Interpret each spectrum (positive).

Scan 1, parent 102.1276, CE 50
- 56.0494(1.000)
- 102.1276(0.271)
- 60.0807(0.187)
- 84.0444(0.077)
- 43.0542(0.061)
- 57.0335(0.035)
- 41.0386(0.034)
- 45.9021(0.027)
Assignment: C6H16N+; most likely C6H15N as [M+H]+. No structure assigned. The spectrum may be mixed. tR 19.9 min.

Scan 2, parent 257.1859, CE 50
- 98.0600(1.000) (C5H8NO+)
- 98.0964(0.949) (C6H12N+)
- 70.0650(0.532) (C4H8N+)
- 126.0549(0.201) (C6H8NO2+)
- 65.9004(0.047)
- 87.0285(0.042)
Assignment: Ion formula probably C13H25N2O3+. The spectrum may be mixed. tR 19.9 min.

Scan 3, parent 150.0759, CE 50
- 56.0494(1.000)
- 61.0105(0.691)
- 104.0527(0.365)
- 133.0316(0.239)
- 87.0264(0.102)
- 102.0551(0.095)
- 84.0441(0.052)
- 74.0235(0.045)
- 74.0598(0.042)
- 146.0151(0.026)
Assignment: C5H12NO4+; most likely C5H11NO4 as [M+H]+. No structure assigned. Some main peaks are unassigned, so the spectrum may be mixed. The spectrum may be mixed. tR 19.9 min.

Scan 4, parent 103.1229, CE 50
- 86.0963(1.000) (C5H12N+ (loss of NH3))
- 57.0528(0.187)
- 95.0496(0.184)
Assignment: Likely Cadaverine, NCCCCCN (C5H14N2, [M+H]+). Likely class: Organonitrogen compounds. tR 19.9 min.
Candidates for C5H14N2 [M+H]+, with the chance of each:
  Cadaverine, NCCCCCN, p=0.82
  none of these, p=0.18

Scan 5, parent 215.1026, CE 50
- 70.0650(1.000) (C4H8N+)
- 132.0655(0.027)
- 72.0806(0.021)
- 84.0439(0.017)
- 187.1225(0.013)
- 57.0334(0.010)
Assignment: C9H15N2O4+; most likely C9H14N2O4 as [M+H]+. No structure assigned. Likely class: Carboxylic acids and derivatives. The spectrum may be mixed. tR 19.9 min.

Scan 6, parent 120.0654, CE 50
- 103.0541(1.000)
- 74.0599(0.753) (C3H8NO+ (loss of CH2O2))
- 56.0494(0.693) (C3H6N+ (loss of CH2O2 + H2O))
- 93.0698(0.202)
- 102.0546(0.141) (C4H8NO2+ (loss of H2O))
- 91.0541(0.132)
- 77.0384(0.068)
- 57.0333(0.064) (C3H5O+ (loss of CH5NO2))
- 84.0441(0.054) (C4H6NO+ (loss of 2 H2O))
- 42.0338(0.049) (C2H4N+ (loss of C2H6O3))
- 118.0651(0.026)
- 105.0449(0.019)
- 59.0599(0.016)
Assignment: Ion formula C4H10NO3+; adduct and structure open. Likely class: Carboxylic acids and derivatives. tR 19.9 min.

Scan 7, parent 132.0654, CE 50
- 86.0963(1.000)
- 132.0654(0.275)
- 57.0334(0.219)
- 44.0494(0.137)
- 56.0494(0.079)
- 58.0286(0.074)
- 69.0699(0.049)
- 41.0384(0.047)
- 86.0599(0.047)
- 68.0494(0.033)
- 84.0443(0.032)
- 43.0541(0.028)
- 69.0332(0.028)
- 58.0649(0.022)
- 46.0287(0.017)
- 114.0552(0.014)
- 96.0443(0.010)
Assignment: Ion formula C5H10NO3+; adduct and structure open. Some main peaks are unassigned, so the spectrum may be mixed. The spectrum may be mixed. tR 19.9 min.

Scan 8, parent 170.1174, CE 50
- 170.1168(1.000) (C9H16NO2+ precursor)
- 70.0651(0.850) (C4H8N+)
- 76.1071(0.421)
Assignment: C9H16NO2+; most likely C9H15NO2 as [M+H]+. No structure assigned. tR 19.9 min.

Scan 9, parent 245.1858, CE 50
- 86.0963(1.000) (C5H12N+)
- 70.0649(0.128) (C4H8N+)
- 120.0809(0.094) (C8H10N+)
- 181.0975(0.092)
- 69.0698(0.071) (C5H9+)
- 98.0602(0.042) (C5H8NO+)
- 98.0964(0.042) (C6H12N+)
- 125.0704(0.032)
Assignment: Tentatively H-Leu-Ile-OH, CCC(C)C(NC(=O)C(N)CC(C)C)C(=O)O or a related isomer (C12H24N2O3, [M+H]+). tR 19.9 min.

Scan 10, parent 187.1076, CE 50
- 70.0649(1.000) (C4H8N+)
- 159.9122(0.196)
- 71.0629(0.184)
- 48.0336(0.182)
- 62.9555(0.179)
Assignment: C8H15N2O3+; most likely C8H14N2O3 as [M+H]+. No structure assigned. Likely class: Carboxylic acids and derivatives. tR 19.9 min.
Candidates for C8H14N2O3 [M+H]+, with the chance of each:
  Alanyl-proline, CC(N)C(=O)N1CCCC1C(=O)O, p=0.35
  Methyl prolylglycinate, COC(=O)CNC(=O)C1CCCN1, p=0.04
  none of these, p=0.61

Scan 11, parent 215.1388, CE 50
- 70.0650(1.000) (C4H8N+)
- 215.1390(0.035) (C10H19N2O3+ precursor)
- 132.0652(0.025)
- 72.0808(0.020)
- 187.1231(0.016)
- 84.0447(0.014)
- 116.0707(0.012)
Assignment: Likely H-Pro-Val-OH, CC(C)C(NC(=O)C1CCCN1)C(=O)O or a close isomer (C10H18N2O3, [M+H]+). Likely class: Carboxylic acids and derivatives. tR 19.9 min.
Candidates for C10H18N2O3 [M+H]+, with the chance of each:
  H-Pro-Val-OH, CC(C)C(NC(=O)C1CCCN1)C(=O)O, p=0.78
  none of these, p=0.22

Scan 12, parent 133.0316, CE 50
- 61.0106(1.000) (C2H5S+ (loss of C3H4O2))
- 87.0261(0.972) (C4H7S+ (loss of CH2O2))
- 87.0996(0.563)
- 133.0316(0.421) (C5H9O2S+ precursor)
- 44.9793(0.342) (CHS+ (loss of C4H8O2))
- 57.0335(0.156) (C3H5O+ (loss of C2H4OS))
- 58.9950(0.131) (C2H3S+ (loss of C3H6O2))
- 53.0385(0.114) (C4H5+ (loss of CH4O2S))
- 85.0107(0.105) (C4H5S+ (loss of CH4O2))
- 86.0966(0.092)
- 85.0283(0.091) (C4H5O2+ (loss of CH4S))
- 77.0056(0.070) (C2H5OS+ (loss of C3H4O))
- 105.0006(0.066) (C3H5O2S+ (loss of C2H4))
- 74.9898(0.060) (C2H3OS+ (loss of C3H6O))
Assignment: C5H9O2S+; most likely C5H8O2S as [M+H]+. No structure assigned. The spectrum may be mixed. tR 19.9 min.
Candidates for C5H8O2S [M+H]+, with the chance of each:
  3-methylsulfanyloxolan-2-one, CSC1CCOC1=O, p=0.19
  none of these, p=0.81

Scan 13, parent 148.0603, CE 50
- 84.0443(1.000) (C4H6NO+ (loss of CH2O2 + H2O))
- 56.0494(0.370) (C3H6N+ (loss of C2H4O4))
- 85.0841(0.315)
- 57.0332(0.239) (C3H5O+ (loss of C2H5NO3))
- 104.0718(0.199)
- 41.9955(0.178)
- 101.0406(0.177)
- 81.0019(0.158)
- 145.0150(0.156)
Assignment: C5H10NO4+; most likely C5H9NO4 as [M+H]+. No structure assigned. This scan alone may not settle the call. The spectrum may be mixed. tR 19.9 min.
Candidates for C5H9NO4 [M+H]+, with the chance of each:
  glutamic acid, NC(CCC(=O)O)C(=O)O, p=0.39
  4-Hydroxyglutamate semialdehyde, NC(CC(O)C=O)C(=O)O, p=0.06
  4-amino-4-(dioxiran-3-yl)butanoic acid, NC(CCC(=O)O)C1OO1, p=0.03
  none of these, p=0.52

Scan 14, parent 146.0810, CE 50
- 100.0219(1.000)
- 57.0335(0.954) (C3H5O+ (loss of C3H7NO2))
- 146.0810(0.684) (C6H12NO3+ precursor)
- 82.0655(0.634) (C5H8N+ (loss of CH2O2 + H2O))
- 56.0494(0.592) (C3H6N+ (loss of C3H6O3))
- 100.0763(0.574) (C5H10NO+ (loss of CH2O2))
- 105.0001(0.532)
- 86.0591(0.449) (C4H8NO+ (loss of C2H4O2))
Assignment: Ion formula C6H12NO3+; adduct and structure open. tR 19.9 min.

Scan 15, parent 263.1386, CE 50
- 70.0650(1.000) (C4H8N+)
- 136.0756(0.042) (C8H10NO+)
- 86.0961(0.039)
- 56.0497(0.033)
Assignment: Ion formula probably C14H19N2O3+. tR 19.9 min.

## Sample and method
Mass spectrometer: Thermo Orbitrap Exploris 240
Run type: pooled QC
This injection: material: Bacterial cells
Title: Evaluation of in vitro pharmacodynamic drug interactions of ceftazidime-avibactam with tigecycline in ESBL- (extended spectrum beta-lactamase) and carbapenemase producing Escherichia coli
